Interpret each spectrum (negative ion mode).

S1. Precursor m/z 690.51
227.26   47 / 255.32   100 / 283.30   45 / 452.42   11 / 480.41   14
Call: Tentative composition C37H73NO8P-. Estimated probability 0.67. tR 85.5 min. CE 35.

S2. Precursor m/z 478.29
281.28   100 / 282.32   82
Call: A weak lead: LPE 18:1, C23H46NO7P, [M-H]-. This scan alone may not settle the call. Estimated probability 0.69. tR 86.1 min. CE 35.

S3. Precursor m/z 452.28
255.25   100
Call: Tentative composition C21H43NO7P-. This scan alone may not settle the call. tR 85.3 min. CE 35.

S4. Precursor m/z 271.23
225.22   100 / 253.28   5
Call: Tentative composition C16H31O3-. Class: Fatty Acyls. Estimated probability 0.89. tR 100.4 min. CE 35.

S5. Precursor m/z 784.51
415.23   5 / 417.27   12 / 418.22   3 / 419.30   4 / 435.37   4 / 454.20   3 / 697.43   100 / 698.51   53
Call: A weak lead: PS 36:3, C42H76NO10P, [M-H]-. This scan alone may not settle the call. Estimated probability 0.69. tR 90.7 min. CE 35.

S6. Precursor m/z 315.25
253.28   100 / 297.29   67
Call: Tentative composition C18H35O4-. tR 101.8 min. CE 35.

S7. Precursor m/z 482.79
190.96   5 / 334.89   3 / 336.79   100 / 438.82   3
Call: Reads as inorganic or metal-containing ion. Estimated probability 0.65. tR 105.2 min. CE 35.

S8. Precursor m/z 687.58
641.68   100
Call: Reads as inorganic or metal-containing ion. Estimated probability 0.65. tR 104.2 min. CE 35.

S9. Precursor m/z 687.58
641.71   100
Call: Reads as inorganic or metal-containing ion. Estimated probability 0.65. tR 102.6 min. CE 35.

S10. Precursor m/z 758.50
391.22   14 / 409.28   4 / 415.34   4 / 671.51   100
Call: Tentative composition C40H73NO10P-. tR 89.0 min. CE 35.

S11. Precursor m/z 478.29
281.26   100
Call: Tentative composition C23H45NO7P-. This scan alone may not settle the call. tR 86.4 min. CE 35.

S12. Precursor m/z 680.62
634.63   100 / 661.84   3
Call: Reads as inorganic or metal-containing ion. Estimated probability 0.65. tR 104.2 min. CE 35.

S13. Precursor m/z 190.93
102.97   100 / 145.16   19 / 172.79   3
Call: Reads as inorganic or metal-containing ion. Estimated probability 0.65. tR 105.2 min. CE 35.

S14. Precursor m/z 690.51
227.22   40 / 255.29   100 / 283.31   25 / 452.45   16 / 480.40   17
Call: Tentative composition C37H73NO8P-. tR 84.6 min. CE 35.

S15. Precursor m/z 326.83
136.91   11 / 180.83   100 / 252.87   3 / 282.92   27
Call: Reads as inorganic or metal-containing ion. Estimated probability 0.65. tR 105.2 min. CE 35.

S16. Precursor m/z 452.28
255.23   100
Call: A weak lead: LPE 16:0, C21H44NO7P, [M-H]-. Estimated probability 0.59. tR 85.7 min. CE 35.

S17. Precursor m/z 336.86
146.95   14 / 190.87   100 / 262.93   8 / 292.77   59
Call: Reads as inorganic or metal-containing ion. Estimated probability 0.65. tR 105.2 min. CE 35.

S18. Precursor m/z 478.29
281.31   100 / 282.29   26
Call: Tentative composition C23H45NO7P-. This scan alone may not settle the call. tR 88.0 min. CE 35.

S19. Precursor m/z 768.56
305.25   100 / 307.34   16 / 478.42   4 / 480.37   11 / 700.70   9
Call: Tentative composition C43H79NO8P-. Estimated probability 0.69. tR 100.3 min. CE 35.

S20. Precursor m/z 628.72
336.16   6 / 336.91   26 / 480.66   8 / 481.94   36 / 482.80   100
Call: Reads as inorganic or metal-containing ion. Estimated probability 0.65. tR 105.2 min. CE 35.

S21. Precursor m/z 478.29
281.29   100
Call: Tentative composition C23H45NO7P-. This scan alone may not settle the call. tR 86.4 min. CE 35.

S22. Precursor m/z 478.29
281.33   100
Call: Tentative composition C23H45NO7P-. This scan alone may not settle the call. tR 87.9 min. CE 35.

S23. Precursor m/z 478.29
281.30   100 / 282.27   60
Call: Tentative composition C23H45NO7P-. This scan alone may not settle the call. tR 86.1 min. CE 35.

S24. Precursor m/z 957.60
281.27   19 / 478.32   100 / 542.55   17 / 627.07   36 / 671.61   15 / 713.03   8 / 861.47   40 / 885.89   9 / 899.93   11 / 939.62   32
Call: A weak lead: LPE 18:1, C23H46NO7P, [2M-H]-. Another ion of the same compound would help confirm this. Estimated probability 0.55. tR 88.2 min. CE 35.

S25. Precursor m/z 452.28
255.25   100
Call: Tentative composition C21H43NO7P-. This scan alone may not settle the call. tR 85.3 min. CE 35.

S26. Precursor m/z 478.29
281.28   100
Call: A weak lead: LPE 18:1, C23H46NO7P, [M-H]-. This scan alone may not settle the call. Estimated probability 0.67. tR 90.1 min. CE 35.

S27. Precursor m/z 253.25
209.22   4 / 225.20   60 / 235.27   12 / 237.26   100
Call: Tentative composition C17H33O-. Another ion of the same compound would help confirm this. tR 101.0 min. CE 35.

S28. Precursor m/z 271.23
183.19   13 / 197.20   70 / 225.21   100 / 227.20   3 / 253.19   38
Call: Tentative composition C16H31O3-. This scan alone may not settle the call. tR 91.9 min. CE 35.

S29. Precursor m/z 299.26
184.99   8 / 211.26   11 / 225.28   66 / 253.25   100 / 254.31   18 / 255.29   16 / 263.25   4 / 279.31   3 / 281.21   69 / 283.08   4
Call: Tentative composition C18H35O3-. tR 100.4 min. CE 35.

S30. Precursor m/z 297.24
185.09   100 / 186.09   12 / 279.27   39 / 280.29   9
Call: Tentative composition C18H33O3-. tR 90.6 min. CE 35.

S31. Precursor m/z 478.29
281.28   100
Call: A weak lead: LPE 18:1, C23H46NO7P, [M-H]-. This scan alone may not settle the call. Estimated probability 0.67. tR 90.1 min. CE 35.

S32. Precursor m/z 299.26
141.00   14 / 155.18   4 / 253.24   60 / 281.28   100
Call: Tentative composition C18H35O3-. This scan alone may not settle the call. tR 95.3 min. CE 35.

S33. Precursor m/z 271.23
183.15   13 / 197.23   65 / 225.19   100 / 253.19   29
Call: Ion formula C16H31O3-; adduct and structure open. This scan alone may not settle the call. tR 91.6 min. CE 35.

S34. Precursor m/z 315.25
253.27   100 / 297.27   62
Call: Tentative composition C18H35O4-. tR 101.8 min. CE 35.

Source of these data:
Listed for the study as a whole: food metagenome, blank sample
Instrument: LTQ-FT (Thermo Fisher Scientific)
Sample metadata: organism: food metagenome; food: Cheeses (processed)
Project: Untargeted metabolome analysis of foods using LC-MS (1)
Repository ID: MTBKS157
